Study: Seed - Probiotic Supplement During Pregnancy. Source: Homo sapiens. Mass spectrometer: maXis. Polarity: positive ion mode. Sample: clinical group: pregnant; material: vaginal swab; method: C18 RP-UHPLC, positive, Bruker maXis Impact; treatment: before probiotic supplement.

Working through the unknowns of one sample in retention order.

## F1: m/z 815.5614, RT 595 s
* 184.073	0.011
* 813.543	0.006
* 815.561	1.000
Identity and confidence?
Ion formula probably C44H81NO10P+. The selected precursor is its M+1 isotope peak.

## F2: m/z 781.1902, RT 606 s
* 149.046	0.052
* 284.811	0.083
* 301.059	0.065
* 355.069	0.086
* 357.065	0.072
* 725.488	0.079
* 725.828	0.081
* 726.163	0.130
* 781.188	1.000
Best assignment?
Likely siloxane background ion. A better scan would help confirm this.

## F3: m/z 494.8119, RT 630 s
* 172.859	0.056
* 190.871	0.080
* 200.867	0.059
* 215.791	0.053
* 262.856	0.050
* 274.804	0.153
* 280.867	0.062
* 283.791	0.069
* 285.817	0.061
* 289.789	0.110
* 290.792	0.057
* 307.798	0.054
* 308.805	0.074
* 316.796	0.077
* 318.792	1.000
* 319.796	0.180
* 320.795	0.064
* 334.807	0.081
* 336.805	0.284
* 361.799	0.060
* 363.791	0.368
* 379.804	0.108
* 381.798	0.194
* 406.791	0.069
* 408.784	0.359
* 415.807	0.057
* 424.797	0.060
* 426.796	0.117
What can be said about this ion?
Likely inorganic or metal-containing ion.

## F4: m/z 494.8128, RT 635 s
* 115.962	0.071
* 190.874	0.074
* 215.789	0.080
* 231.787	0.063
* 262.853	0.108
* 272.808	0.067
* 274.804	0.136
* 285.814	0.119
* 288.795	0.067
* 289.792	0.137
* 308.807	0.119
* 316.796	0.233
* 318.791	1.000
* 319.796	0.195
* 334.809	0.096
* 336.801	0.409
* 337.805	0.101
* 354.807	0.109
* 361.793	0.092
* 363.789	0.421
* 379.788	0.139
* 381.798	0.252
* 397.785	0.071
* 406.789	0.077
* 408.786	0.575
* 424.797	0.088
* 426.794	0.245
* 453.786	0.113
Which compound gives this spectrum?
Likely inorganic or metal-containing ion.

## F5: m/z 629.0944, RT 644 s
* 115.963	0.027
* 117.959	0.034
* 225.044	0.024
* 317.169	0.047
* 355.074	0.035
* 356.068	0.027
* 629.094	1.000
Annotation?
Likely siloxane background ion. A better scan would help confirm this.

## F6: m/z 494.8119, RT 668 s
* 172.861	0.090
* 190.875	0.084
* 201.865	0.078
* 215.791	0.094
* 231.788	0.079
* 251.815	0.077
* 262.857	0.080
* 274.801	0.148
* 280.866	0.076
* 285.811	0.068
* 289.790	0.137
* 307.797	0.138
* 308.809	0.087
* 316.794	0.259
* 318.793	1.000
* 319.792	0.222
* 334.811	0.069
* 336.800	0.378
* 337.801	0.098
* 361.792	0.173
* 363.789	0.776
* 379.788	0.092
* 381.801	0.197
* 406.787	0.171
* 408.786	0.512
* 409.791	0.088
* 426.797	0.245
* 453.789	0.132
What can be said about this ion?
Likely inorganic or metal-containing ion.

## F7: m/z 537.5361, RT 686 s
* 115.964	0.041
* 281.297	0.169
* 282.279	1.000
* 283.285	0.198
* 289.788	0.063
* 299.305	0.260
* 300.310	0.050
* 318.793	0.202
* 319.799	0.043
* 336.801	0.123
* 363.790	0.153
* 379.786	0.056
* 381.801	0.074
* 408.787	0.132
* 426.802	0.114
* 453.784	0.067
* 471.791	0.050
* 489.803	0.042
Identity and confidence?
Ion formula C34H69N2O2+; adduct and structure open. A better scan would help confirm this.

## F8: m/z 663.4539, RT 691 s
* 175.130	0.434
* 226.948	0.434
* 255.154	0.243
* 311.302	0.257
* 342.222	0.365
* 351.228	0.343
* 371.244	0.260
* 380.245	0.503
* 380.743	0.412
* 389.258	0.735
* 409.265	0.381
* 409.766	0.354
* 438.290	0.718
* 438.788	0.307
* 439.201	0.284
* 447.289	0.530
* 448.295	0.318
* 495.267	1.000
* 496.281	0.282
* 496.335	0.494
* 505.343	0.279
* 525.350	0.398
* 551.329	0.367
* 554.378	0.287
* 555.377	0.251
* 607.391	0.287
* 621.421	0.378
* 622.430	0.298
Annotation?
Ion formula probably C42H64O4P+. A better scan would help confirm this.

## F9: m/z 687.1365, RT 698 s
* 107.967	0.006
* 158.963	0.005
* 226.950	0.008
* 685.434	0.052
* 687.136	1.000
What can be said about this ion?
Likely inorganic or metal-containing ion. A better scan would help confirm this.

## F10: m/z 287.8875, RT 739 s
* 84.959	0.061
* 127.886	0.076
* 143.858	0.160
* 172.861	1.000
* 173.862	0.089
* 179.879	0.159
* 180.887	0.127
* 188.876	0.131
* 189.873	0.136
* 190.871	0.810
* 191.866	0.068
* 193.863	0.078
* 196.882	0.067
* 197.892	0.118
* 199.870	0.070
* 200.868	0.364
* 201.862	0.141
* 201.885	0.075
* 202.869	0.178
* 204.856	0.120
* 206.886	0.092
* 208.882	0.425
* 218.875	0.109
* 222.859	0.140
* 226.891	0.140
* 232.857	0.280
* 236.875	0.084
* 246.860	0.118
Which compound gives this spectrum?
Likely inorganic or metal-containing ion.

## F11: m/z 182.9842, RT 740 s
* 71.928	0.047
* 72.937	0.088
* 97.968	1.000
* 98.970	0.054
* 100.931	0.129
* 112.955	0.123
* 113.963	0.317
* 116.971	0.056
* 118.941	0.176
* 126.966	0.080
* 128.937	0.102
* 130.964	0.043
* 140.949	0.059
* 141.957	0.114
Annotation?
Likely inorganic or metal-containing ion.
